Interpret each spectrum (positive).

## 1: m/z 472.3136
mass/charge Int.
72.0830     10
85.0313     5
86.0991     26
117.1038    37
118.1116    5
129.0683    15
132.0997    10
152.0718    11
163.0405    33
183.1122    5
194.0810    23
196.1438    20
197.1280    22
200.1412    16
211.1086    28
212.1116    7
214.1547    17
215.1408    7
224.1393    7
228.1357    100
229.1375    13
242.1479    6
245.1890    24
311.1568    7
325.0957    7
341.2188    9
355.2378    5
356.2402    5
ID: Small ions: 152.0718 C8H10NO2+, 117.1038 C5H13N2O+. No formula scored well. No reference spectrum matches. RT 3.8 min.

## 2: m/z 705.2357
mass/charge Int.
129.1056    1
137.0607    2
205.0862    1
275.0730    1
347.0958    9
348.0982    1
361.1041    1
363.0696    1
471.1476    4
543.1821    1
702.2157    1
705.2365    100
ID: Neutral losses: C6H10O5 to 543.1821. [M+Na]+ of C32H42O16; a weak lead is COc1cc(C2OCC3C(c4ccc(OC5OC(COC6OC(CO)C(O)C(O)C6O)C(O)C(O)C5O)c(OC)c4)OCC23)ccc1O or something close to it. Likely class: Lignan glycosides. RT 3.8 min.

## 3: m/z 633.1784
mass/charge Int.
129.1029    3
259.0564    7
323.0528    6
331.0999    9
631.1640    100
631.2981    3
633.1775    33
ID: The ion is C28H34NaO15+. RT 4.1 min.

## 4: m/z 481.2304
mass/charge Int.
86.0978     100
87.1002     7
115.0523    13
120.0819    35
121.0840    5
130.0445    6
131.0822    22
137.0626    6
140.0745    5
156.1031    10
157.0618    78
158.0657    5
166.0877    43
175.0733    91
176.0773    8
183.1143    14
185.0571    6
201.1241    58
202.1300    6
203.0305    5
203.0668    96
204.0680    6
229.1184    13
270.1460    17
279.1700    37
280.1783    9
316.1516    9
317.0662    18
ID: Small ions: 157.0618 C6H9N2O3+, 156.1031 C8H14NO2+, 131.0822 C5H11N2O2+, 120.0819 C8H10N+, 86.0978 C5H12N+. Commonly read as 120.0819 (phenylalanine immonium), 86.0978 (leucine or isoleucine immonium), though other structures fit. Candidate ion formulas, none certain: C22H33N4O8+ (87% of fragment height). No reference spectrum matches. RT 3.8 min.

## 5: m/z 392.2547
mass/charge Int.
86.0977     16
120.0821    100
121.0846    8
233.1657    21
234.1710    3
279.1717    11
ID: Fragments: 279.1717 C15H23N2O3+, 233.1657 C14H21N2O+, 120.0821 C8H10N+, 86.0977 C5H12N+. [M+H]+ of C21H33N3O4; a weak lead is Phe-Leu-Ile, CCC(C)C(NC(=O)C(CC(C)C)NC(=O)C(N)Cc1ccccc1)C(=O)O or something close to it. Likely class: Polypeptides. RT 4.3 min.

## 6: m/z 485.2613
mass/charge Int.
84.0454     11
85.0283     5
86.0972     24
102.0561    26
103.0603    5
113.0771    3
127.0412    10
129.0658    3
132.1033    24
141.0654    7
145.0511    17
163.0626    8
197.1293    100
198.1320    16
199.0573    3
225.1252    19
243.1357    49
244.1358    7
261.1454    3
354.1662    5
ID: Best ion formula, uncertain: C22H37N4O8+. RT 4.3 min.
Candidates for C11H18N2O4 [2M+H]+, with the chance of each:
  Pyroglutamylleucine, CC(C)CC(NC(=O)C1CCC(=O)N1)C(=O)O (0.30)
  CC(C)CC1NC(=O)C(CCC(=O)O)NC1=O (0.09)
  PyroglutamylIsoleucine, CCC(C)C(NC(=O)C1CCC(=O)N1)C(=O)O (0.05)
  something else (0.56)

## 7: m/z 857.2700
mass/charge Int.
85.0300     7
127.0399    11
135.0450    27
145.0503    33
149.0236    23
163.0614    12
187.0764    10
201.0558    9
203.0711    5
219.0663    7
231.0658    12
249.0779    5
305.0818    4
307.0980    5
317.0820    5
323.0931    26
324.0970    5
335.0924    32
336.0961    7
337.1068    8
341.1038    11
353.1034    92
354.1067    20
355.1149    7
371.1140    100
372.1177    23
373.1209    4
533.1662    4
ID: Peaks explained: 371.1140 C20H19O7+, 353.1034 C20H17O6+. [M+H]+ of C38H48O22; a weak lead is O=C(c1ccc2c(c1)OCO2)C1COC(c2ccc3c(c2)OCO3)C1COC1OC(CO)C(OC2OC(CO)C(OC3OC(CO)C(O)C(O)C3O)C(O)C2O)C(O)C1O or something close to it. RT 4.0 min.

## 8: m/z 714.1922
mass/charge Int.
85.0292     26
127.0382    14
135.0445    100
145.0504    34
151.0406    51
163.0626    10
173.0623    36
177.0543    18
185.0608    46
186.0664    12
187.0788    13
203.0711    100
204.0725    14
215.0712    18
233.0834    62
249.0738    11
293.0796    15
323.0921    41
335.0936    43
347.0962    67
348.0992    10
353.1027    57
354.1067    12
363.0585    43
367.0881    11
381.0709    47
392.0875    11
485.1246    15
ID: Small ions: 85.0292 C4H5O2+. No formula scored well. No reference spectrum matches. RT 4.6 min.

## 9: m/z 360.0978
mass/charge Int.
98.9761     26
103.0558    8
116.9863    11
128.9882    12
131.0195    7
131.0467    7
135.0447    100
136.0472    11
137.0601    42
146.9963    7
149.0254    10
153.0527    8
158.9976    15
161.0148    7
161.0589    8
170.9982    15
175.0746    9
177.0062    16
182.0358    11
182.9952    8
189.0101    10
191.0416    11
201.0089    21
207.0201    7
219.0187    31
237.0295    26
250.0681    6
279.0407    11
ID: Small ions: 103.0558 C8H7+. No formula scored well. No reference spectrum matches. RT 4.3 min.

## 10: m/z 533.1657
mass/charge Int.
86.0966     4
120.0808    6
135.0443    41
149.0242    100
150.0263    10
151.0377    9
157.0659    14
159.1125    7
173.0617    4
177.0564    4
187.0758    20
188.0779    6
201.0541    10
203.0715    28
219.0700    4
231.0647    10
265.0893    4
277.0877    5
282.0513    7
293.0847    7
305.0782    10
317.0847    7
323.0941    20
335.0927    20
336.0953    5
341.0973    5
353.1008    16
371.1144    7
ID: Neutral losses: C6H12O6 to 353.1008. [M+H]+ of C26H28O12; a weak lead is OCC1OC(OC2OC(c3ccc4c(c3)OCO4)C3COC(c4ccc5c(c4)OCO5)C23)C(O)C(O)C1O or something close to it. RT 4.4 min.
Candidates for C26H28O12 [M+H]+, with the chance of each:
  OCC1OC(OC2OC(c3ccc4c(c3)OCO4)C3COC(c4ccc5c(c4)OCO5)C23)C(O)C(O)C1O (0.24)
  Sesaminol glucoside, OCC1OC(Oc2cc3c(cc2C2OCC4C(c5ccc6c(c5)OCO6)OCC24)OCO3)C(O)C(O)C1O (0.05)
  something else (0.71)

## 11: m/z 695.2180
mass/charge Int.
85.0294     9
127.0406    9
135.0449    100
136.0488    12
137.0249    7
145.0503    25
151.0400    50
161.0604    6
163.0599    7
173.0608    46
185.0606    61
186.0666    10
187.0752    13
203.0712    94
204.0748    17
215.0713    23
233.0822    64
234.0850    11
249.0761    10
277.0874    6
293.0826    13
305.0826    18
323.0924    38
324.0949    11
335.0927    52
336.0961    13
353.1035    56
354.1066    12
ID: [M+H]+ of C32H38O17; a weak lead is OCC1OC(OC2C(O)C(CO)OC(Oc3cc4c(cc3C3OCC5C(c6ccc7c(c6)OCO7)OCC35)OCO4)C2O)C(O)C(O)C1O or something close to it. Likely class: Lignan glycosides. RT 4.2 min.
Candidates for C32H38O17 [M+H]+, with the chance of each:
  Neocuscutoside C, OCC1OC(OCC2OC(Oc3cc4c(cc3C3OCC5C(c6ccc7c(c6)OCO7)OCC35)OCO4)C(O)C(O)C2O)C(O)C(O)C1O (0.20)
  Sesaminol glucosyl-(1->2)-glucoside, OCC1OC(OC2C(Oc3cc4c(cc3C3OCC5C(c6ccc7c(c6)OCO7)OCC35)OCO4)OC(CO)C(O)C2O)C(O)C(O)C1O (0.16)
  OCC1OC(OC2C(CO)OC(Oc3cc4c(cc3C3OCC5C(c6ccc7c(c6)OCO7)OCC35)OCO4)C(O)C2O)C(O)C(O)C1O (0.07)
  OCC1OC(OC2C(O)C(CO)OC(Oc3cc4c(cc3C3OCC5C(c6ccc7c(c6)OCO7)OCC35)OCO4)C2O)C(O)C(O)C1O (0.04)
  something else (0.53)

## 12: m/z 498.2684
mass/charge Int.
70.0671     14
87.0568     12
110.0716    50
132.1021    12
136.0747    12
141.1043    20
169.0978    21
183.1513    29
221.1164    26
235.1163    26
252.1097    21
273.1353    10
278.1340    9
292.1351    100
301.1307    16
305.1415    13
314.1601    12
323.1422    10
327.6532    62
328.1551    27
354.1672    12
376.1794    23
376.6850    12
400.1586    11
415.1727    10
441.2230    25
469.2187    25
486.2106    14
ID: Small ions: 110.0716 C5H8N3+, 87.0568 C3H7N2O+. Commonly read as 110.0716 (histidine immonium), though other structures fit. No formula scored well. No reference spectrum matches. RT 3.7 min.

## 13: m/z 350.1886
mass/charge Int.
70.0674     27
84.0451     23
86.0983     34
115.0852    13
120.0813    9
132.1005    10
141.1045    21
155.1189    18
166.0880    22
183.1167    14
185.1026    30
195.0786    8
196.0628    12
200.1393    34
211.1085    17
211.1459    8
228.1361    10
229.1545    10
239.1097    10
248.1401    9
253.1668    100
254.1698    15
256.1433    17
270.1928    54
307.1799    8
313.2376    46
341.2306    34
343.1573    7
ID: Small ions: 166.0880 C9H12NO2+, 120.0813 C8H10N+, 84.0451 C4H6NO+. Commonly read as 84.0451 (glutamate or glutamine fragment), though other structures fit. No formula scored well. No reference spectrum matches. RT 3.7 min.

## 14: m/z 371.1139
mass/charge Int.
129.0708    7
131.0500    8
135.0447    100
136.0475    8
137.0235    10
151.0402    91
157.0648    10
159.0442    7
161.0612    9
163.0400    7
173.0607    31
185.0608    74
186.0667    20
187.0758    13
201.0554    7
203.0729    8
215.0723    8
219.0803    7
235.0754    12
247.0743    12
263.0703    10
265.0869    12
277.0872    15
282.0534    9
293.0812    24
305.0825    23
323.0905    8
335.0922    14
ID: Neutral losses: 2 H2O to 335.0922. Assigned ions: 185.0608 C12H9O2+, 173.0607 C11H9O2+, 151.0402 C8H7O3+, 135.0447 C8H7O2+. [M+H]+ of C20H18O7; a weak lead is Oc1c(C2OCC3C(c4ccc5c(c4)OCO5)OCC23)ccc2c1OCO2 or something close to it. Likely class: Furanoid lignans. RT 4.5 min.
Candidates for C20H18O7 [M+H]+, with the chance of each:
  sesamolin, c1cc2c(cc1OC1OCC3C(c4ccc5c(c4)OCO5)OCC13)OCO2 (0.30)
  Episesaminol, Oc1cc2c(cc1C1OCC3C(c4ccc5c(c4)OCO5)OCC13)OCO2 (0.30)
  Oc1cc(C2OCC3C(c4ccc5c(c4)OCO5)OCC23)cc2c1OCO2 (0.05)
  Oc1c(C2OCC3C(c4ccc5c(c4)OCO5)OCC23)ccc2c1OCO2 (0.05)
  c1cc2c(cc1C1OCC3C(COC3c3ccc4c(c3)OCO4)O1)OCO2 (0.05)
  something else (0.25)

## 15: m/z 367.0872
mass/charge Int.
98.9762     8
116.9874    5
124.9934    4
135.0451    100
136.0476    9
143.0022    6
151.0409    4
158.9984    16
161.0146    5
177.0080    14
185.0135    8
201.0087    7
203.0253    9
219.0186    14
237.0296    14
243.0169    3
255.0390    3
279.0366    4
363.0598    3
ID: Probably not a sample metabolite as such: calcium adduct ion, CaC7H23N2O12+. RT 4.5 min.

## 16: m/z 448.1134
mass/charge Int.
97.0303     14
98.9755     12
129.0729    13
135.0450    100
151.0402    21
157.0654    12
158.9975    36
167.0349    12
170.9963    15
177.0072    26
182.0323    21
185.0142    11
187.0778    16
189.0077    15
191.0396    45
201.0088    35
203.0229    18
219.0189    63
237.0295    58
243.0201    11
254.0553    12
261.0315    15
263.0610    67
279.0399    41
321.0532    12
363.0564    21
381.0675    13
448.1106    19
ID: Probably not a sample metabolite as such: calcium adduct ion, CaC16H26NO11+. RT 4.2 min.

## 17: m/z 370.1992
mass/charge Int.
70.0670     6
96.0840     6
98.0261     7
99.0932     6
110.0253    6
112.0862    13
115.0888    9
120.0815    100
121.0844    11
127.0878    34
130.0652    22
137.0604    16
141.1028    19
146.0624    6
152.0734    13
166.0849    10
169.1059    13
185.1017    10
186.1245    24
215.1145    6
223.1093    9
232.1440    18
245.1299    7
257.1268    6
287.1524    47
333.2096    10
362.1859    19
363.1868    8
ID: Small ions: 130.0652 C9H8N+, 127.0878 C6H11N2O+, 120.0815 C8H10N+, 110.0253 C5H4NO2+, 99.0932 C5H11N2+. Commonly read as 130.0652 (indole methylene), 120.0815 (phenylalanine immonium), though other structures fit. Candidate ion formulas, none certain: C17H28N3O6+ (64% of fragment height). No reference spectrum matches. RT 3.8 min.

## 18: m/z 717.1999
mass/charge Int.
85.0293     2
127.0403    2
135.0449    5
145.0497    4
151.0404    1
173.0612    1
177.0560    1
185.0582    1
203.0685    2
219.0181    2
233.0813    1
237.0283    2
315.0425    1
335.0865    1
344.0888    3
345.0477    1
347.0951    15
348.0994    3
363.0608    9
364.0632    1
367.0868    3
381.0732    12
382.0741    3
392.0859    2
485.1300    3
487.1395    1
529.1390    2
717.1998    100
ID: [M+Na]+ of C32H38O17; a weak lead is Sesaminol glucosyl-(1->2)-glucoside, OCC1OC(OC2C(Oc3cc4c(cc3C3OCC5C(c6ccc7c(c6)OCO7)OCC35)OCO4)OC(CO)C(O)C2O)C(O)C(O)C1O or something close to it. Likely class: Lignan glycosides. RT 4.6 min.
Candidates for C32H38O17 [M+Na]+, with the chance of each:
  Sesaminol glucosyl-(1->2)-glucoside, OCC1OC(OC2C(Oc3cc4c(cc3C3OCC5C(c6ccc7c(c6)OCO7)OCC35)OCO4)OC(CO)C(O)C2O)C(O)C(O)C1O (0.20)
  Neocuscutoside C, OCC1OC(OCC2OC(Oc3cc4c(cc3C3OCC5C(c6ccc7c(c6)OCO7)OCC35)OCO4)C(O)C(O)C2O)C(O)C(O)C1O (0.05)
  OCC1OC(OC2C(CO)OC(Oc3cc4c(cc3C3OCC5C(c6ccc7c(c6)OCO7)OCC35)OCO4)C(O)C2O)C(O)C(O)C1O (0.04)
  OCC1OC(OC2C(O)C(CO)OC(Oc3cc4c(cc3C3OCC5C(c6ccc7c(c6)OCO7)OCC35)OCO4)C2O)C(O)C(O)C1O (0.04)
  something else (0.67)

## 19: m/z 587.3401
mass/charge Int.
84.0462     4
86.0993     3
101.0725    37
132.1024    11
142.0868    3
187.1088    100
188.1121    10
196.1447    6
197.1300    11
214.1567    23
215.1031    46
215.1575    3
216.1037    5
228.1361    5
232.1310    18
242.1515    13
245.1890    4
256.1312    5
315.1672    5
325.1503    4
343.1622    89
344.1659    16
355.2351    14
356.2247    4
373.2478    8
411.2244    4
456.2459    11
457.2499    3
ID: Main product ions: 343.1622 C14H23N4O6+, 215.1031 C9H15N2O4+, 187.1088 C8H15N2O3+, 101.0725 C4H9N2O+. Ion C26H47N6O9+, likely [M+H]+ of C26H46N6O9; structure open. Likely class: Carboxylic acids and derivatives. RT 3.9 min.

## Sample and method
Source given for the study: food metagenome
Mass spectrometer: maXis
Preparation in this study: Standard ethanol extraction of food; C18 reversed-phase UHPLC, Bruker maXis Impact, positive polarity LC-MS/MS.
Extract: ethanol
Material: Hummus
Method: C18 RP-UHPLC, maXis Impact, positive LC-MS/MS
Study: GFOP - Food - Plate13 complex
Repository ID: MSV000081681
